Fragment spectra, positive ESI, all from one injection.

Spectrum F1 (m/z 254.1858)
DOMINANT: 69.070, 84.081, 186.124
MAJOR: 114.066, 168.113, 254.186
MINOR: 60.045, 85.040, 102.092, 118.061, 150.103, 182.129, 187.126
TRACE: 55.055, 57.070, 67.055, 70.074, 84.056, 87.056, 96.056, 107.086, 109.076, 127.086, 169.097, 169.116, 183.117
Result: By mass alone: 168.113 C8H14N3O+, 114.066 C4H8N3O+, 102.092 C5H12NO+, 85.040 C3H5N2O+, 84.081 C5H10N+, 69.070 C5H9+, 60.045 C2H6NO+. Possible markers: 84.081 (lysine or pipecolate immonium). RT 3.5 min.

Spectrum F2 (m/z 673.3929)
DOMINANT: 185.042, 511.339, 673.392
MINOR: 64.068, 64.072, 153.018, 177.055, 467.349, 512.343
TRACE: 95.086, 99.040, 241.020
Result: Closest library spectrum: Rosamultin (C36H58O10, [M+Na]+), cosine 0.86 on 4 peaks; too weak to name it. RT 3.5 min.

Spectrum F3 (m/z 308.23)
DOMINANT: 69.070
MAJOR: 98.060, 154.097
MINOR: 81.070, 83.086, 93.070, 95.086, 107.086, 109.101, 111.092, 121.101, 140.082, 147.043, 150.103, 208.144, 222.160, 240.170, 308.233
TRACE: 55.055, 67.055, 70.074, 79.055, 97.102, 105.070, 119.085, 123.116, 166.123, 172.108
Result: Ion formula probably C19H31O3+. The selected precursor is its M+1 isotope peak. Confidence 0.54. RT 3.5 min.

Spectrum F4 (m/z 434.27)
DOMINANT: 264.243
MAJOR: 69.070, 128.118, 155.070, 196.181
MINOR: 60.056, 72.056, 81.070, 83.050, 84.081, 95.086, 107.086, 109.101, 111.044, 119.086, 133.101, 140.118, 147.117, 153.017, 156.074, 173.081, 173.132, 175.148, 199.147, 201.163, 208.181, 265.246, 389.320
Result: By mass alone: 173.132 C13H17+, 140.118 C7H14N3+, 133.101 C10H13+, 128.118 C6H14N3+, 119.086 C9H11+, 111.044 C6H7O2+, 109.101 C8H13+, 107.086 C8H11+, 95.086 C7H11+, 84.081 C5H10N+, 83.050 C5H7O+, 81.070 C6H9+, 72.056 C2H6N3+, 69.070 C5H9+. RT 3.5 min.

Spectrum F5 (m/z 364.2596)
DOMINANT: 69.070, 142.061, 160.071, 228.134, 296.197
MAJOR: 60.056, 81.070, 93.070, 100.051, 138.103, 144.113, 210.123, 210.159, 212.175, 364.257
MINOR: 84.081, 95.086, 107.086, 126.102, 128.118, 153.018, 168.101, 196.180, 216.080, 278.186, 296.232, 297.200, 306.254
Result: By mass alone: 144.113 C6H14N3O+, 142.061 C5H8N3O2+, 138.103 C7H12N3+, 128.118 C6H14N3+, 126.102 C6H12N3+, 107.086 C8H11+, 100.051 C3H6N3O+, 95.086 C7H11+, 93.070 C7H9+, 84.081 C5H10N+, 81.070 C6H9+, 69.070 C5H9+. RT 3.5 min.

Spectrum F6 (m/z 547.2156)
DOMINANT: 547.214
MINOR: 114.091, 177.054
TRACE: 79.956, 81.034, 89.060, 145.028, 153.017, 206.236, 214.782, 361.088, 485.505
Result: By mass alone: 114.091 C6H12NO+, 89.060 C4H9O2+, 81.034 C5H5O+. Possible markers: 89.060 (polyethylene glycol unit). RT 3.5 min.

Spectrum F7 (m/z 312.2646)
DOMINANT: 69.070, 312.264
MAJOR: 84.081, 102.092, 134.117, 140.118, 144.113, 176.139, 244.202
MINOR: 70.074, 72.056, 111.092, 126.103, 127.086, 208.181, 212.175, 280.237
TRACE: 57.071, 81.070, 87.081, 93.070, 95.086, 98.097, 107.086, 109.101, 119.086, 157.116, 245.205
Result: By mass alone: 144.113 C6H14N3O+, 140.118 C7H14N3+, 134.117 C6H16NO2+, 126.103 C6H12N3+, 111.092 C6H11N2+, 102.092 C5H12NO+, 84.081 C5H10N+, 69.070 C5H9+. Possible markers: 84.081 (lysine or pipecolate immonium). RT 3.5 min.

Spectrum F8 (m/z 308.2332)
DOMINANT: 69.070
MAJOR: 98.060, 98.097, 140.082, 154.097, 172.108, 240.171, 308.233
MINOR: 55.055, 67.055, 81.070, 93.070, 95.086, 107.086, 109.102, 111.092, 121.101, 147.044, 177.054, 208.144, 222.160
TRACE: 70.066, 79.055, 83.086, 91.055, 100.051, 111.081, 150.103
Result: By mass alone: 172.108 C7H14N3O2+, 154.097 C7H12N3O+, 140.082 C6H10N3O+, 111.092 C6H11N2+, 109.102 C8H13+, 107.086 C8H11+, 98.097 C6H12N+, 98.060 C5H8NO+, 95.086 C7H11+, 93.070 C7H9+, 81.070 C6H9+, 69.070 C5H9+. RT 3.5 min.

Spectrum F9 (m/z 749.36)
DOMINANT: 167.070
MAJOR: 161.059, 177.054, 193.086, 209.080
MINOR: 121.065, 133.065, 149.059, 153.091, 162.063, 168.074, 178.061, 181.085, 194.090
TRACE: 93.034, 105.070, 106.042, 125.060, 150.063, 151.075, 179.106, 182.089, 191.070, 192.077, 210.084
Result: By mass alone: 121.065 C8H9O+. RT 3.5 min.

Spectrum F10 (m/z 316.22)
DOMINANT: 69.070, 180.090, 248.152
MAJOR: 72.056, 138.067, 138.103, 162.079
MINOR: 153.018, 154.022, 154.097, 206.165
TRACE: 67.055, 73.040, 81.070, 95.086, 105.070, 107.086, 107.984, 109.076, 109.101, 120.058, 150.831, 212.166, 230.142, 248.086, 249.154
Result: By mass alone: 69.070 C5H9+. RT 3.6 min.

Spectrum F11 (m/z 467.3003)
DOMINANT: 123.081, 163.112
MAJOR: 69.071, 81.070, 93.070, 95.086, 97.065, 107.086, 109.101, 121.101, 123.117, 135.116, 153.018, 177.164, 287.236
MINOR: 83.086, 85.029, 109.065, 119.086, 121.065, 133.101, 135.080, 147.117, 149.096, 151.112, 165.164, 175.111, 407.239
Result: By mass alone: 165.164 C12H21+, 147.117 C11H15+, 135.116 C10H15+, 135.080 C9H11O+, 133.101 C10H13+, 123.117 C9H15+, 123.081 C8H11O+, 121.101 C9H13+, 121.065 C8H9O+, 109.101 C8H13+, 109.065 C7H9O+, 107.086 C8H11+, 97.065 C6H9O+, 95.086 C7H11+, 93.070 C7H9+, 85.029 C4H5O2+, 83.086 C6H11+, 81.070 C6H9+, 69.071 C5H9+. RT 3.6 min.

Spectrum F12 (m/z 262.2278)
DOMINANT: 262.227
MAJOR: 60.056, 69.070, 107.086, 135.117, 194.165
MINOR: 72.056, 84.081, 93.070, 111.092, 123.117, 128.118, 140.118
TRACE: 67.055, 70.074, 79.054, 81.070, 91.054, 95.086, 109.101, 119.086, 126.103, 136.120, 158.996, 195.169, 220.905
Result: By mass alone: 140.118 C7H14N3+, 135.117 C10H15+, 128.118 C6H14N3+, 126.103 C6H12N3+, 123.117 C9H15+, 111.092 C6H11N2+, 107.086 C8H11+, 93.070 C7H9+, 84.081 C5H10N+, 72.056 C2H6N3+, 69.070 C5H9+. Possible markers: 84.081 (lysine or pipecolate immonium). RT 3.6 min.

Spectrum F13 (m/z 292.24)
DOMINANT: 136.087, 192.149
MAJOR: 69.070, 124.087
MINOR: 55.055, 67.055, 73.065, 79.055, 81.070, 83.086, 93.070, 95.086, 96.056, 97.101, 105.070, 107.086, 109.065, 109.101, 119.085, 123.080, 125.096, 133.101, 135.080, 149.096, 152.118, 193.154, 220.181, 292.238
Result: By mass alone: 136.087 C7H10N3+, 133.101 C10H13+, 125.096 C8H13O+, 124.087 C6H10N3+, 119.085 C9H11+, 109.101 C8H13+, 109.065 C7H9O+, 107.086 C8H11+, 97.101 C7H13+, 95.086 C7H11+, 93.070 C7H9+, 83.086 C6H11+, 81.070 C6H9+, 79.055 C6H7+, 73.065 C4H9O+, 69.070 C5H9+, 67.055 C5H7+. RT 3.6 min.

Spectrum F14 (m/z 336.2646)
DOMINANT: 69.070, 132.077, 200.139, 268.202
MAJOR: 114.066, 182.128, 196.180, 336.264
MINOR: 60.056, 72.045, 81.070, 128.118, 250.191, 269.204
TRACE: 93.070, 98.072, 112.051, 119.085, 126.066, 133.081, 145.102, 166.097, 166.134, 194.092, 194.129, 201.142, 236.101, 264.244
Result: By mass alone: 128.118 C6H14N3+, 114.066 C4H8N3O+, 72.045 C3H6NO+, 69.070 C5H9+. RT 3.7 min.

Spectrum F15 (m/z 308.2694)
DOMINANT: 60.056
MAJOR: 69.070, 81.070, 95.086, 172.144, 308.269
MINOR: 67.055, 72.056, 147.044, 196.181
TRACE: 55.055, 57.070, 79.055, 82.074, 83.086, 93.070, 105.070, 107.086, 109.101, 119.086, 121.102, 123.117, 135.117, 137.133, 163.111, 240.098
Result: By mass alone: 172.144 C8H18N3O+, 95.086 C7H11+, 81.070 C6H9+, 69.070 C5H9+, 67.055 C5H7+. RT 3.7 min.

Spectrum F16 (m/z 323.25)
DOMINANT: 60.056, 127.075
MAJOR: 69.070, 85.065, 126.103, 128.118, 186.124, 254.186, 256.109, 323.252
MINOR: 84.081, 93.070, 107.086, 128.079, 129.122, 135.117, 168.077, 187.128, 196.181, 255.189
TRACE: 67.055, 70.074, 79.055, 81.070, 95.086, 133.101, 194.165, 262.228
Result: By mass alone: 135.117 C10H15+, 107.086 C8H11+, 93.070 C7H9+, 85.065 C5H9O+, 84.081 C5H10N+, 69.070 C5H9+. RT 3.7 min.

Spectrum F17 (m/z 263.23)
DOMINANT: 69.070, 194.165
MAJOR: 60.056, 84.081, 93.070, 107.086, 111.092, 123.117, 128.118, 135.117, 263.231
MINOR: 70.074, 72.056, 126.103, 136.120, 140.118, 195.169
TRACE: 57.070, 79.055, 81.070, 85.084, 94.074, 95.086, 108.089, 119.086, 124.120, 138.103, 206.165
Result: Unassigned. RT 3.7 min.

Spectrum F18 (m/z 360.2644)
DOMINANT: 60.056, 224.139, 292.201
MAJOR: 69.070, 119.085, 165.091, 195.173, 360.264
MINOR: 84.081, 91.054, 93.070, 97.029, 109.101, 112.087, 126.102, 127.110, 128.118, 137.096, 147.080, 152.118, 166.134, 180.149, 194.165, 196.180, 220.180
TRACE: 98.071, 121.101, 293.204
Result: By mass alone: 166.134 C9H16N3+, 128.118 C6H14N3+, 126.102 C6H12N3+, 119.085 C9H11+, 112.087 C5H10N3+, 109.101 C8H13+, 97.029 C5H5O2+, 93.070 C7H9+, 91.054 C7H7+, 84.081 C5H10N+, 69.070 C5H9+. RT 3.8 min.

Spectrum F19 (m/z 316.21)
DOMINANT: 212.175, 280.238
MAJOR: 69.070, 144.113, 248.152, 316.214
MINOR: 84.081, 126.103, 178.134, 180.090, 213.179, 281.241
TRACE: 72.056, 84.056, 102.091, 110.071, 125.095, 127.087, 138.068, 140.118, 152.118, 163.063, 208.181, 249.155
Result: By mass alone: 144.113 C6H14N3O+, 84.081 C5H10N+, 69.070 C5H9+. RT 3.8 min.

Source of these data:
Organism or sample type: Euphorbiaceae
Instrument: Q-Exactive Plus
Preparation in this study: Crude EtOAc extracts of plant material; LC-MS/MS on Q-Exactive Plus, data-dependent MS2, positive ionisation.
Method: Q-Exactive Plus, ddMS2, positive mode
Material: plant crude extract
Setting: New Caledonia
Extract: ethyl acetate
Dataset: New Caledonian Euphorbiaceae part2
